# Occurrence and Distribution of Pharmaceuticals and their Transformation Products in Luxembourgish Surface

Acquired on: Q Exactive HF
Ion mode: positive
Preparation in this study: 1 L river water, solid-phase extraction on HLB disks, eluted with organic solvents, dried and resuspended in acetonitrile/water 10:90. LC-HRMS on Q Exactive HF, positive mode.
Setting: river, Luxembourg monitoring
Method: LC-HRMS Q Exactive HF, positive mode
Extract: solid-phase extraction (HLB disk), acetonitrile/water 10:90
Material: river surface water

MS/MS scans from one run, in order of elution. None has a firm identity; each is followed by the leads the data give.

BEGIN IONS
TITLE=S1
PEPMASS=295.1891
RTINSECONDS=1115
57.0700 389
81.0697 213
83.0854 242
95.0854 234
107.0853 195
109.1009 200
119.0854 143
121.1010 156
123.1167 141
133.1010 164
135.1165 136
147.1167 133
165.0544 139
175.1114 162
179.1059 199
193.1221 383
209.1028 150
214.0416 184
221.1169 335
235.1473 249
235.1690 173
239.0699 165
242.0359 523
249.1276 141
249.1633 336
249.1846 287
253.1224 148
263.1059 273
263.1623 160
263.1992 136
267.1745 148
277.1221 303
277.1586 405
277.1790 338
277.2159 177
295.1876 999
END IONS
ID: Ion formula probably C17H27O4+. (p = 0.64).
Annotated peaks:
  57.0700 C4H9+
  81.0697 C6H9+
  83.0854 C6H11+
  95.0854 C7H11+
  107.0853 C8H11+
  109.1009 C8H13+
  119.0854 C9H11+
  121.1010 C9H13+
  123.1167 C9H15+
  133.1010 C10H13+
  135.1165 C10H15+
  147.1167 C11H15+
  165.0544 C9H9O3+
  175.1114 C12H15O+
  179.1059 C11H15O2+
  193.1221 C12H17O2+
  221.1169 C13H17O3+
  235.1690 C15H23O2+
  249.1846 C16H25O2+
  263.1623 C16H23O3+
  277.1790 C17H25O3+
  295.1876 C17H27O4+ (precursor)

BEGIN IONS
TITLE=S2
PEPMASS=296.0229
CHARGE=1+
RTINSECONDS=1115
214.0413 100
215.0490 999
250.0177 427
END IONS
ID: Likely Diclofenac, O=C(O)Cc1ccccc1Nc1c(Cl)cccc1Cl (C14H11Cl2NO2, [M+H]+). (p = 0.80).
Chance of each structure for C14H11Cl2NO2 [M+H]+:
  80% Diclofenac, O=C(O)Cc1ccccc1Nc1c(Cl)cccc1Cl
  5% 2-[3-amino-2-(2,6-dichlorophenyl)phenyl]acetic acid, Nc1cccc(CC(=O)O)c1-c1c(Cl)cccc1Cl
  15% not listed
Annotated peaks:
  214.0413 C13H9ClN+
  215.0490 C13H10ClN+•
  250.0177 C13H10Cl2N+

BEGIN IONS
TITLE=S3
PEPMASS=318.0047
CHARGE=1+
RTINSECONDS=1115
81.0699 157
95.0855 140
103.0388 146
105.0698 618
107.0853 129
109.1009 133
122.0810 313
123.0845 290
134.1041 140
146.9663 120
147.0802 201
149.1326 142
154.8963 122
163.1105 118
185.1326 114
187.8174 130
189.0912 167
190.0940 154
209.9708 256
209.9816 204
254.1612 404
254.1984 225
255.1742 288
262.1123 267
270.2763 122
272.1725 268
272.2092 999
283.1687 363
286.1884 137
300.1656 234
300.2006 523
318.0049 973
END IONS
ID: Ion formula probably C14H11Cl2NNaO2+.

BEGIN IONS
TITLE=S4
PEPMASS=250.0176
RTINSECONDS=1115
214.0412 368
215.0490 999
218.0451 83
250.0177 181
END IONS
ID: Ion formula probably C13H10Cl2N+. (p = 0.83).
Chance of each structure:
  13% [2-(2,6-dichloroanilino)phenyl]methanol, OCc1ccccc1Nc1c(Cl)cccc1Cl as [M+H-H2O]+
  3% 2,7-dichloro-9H-fluoren-4-amine, Nc1cc(Cl)cc2c1-c1ccc(Cl)cc1C2 as [M+H]+
  84% not listed
Annotated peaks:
  214.0412 C13H9ClN+
  215.0490 C13H10ClN+•
  250.0177 C13H10Cl2N+ (precursor)

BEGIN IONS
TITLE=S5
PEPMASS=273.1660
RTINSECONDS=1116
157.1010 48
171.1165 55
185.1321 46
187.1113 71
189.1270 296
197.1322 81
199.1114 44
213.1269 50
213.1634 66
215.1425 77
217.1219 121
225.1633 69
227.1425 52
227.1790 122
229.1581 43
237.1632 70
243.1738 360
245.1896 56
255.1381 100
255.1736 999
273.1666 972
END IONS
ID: Ion formula probably C18H23O2+. What was isolated is the M+2 isotope of that ion.

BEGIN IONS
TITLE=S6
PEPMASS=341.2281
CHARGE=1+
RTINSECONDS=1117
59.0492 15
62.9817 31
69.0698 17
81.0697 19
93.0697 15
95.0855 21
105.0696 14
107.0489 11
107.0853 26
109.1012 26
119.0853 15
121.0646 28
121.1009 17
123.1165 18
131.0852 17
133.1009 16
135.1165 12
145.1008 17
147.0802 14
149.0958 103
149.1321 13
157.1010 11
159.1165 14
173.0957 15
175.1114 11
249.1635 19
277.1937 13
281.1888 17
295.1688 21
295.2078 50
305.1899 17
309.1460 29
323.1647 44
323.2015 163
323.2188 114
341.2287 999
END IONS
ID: Precursor loses H2O to 323.2188. Low-mass fragments fit 159.1165 C12H15+, 157.1010 C12H13+, 149.1321 C11H17+, 145.1008 C11H13+, 135.1165 C10H15+, 133.1009 C10H13+, 131.0852 C10H11+, 123.1165 C9H15+, 121.1009 C9H13+, 119.0853 C9H11+, 109.1012 C8H13+, 107.0853 C8H11+, 105.0696 C8H9+, 95.0855 C7H11+, 93.0697 C7H9+, 81.0697 C6H9+, 69.0698 C5H9+, 59.0492 C3H7O+.

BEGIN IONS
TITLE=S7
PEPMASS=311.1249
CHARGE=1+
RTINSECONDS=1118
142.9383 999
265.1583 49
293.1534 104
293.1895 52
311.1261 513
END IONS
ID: Ion formula probably C19H19O4+. This spectrum alone may not be enough to confirm it.

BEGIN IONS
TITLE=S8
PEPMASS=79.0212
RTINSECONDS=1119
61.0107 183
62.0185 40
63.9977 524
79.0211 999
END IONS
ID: Dimethyl sulfoxide, C[S+](C)[O-]; C2H6OS, [M+H]+. No standard was run. (p = 0.90).
Chance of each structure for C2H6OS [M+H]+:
  90% Dimethyl sulfoxide, C[S+](C)[O-]
  10% not listed
Annotated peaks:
  61.0107 C2H5S+
  79.0211 C2H7OS+ (precursor)
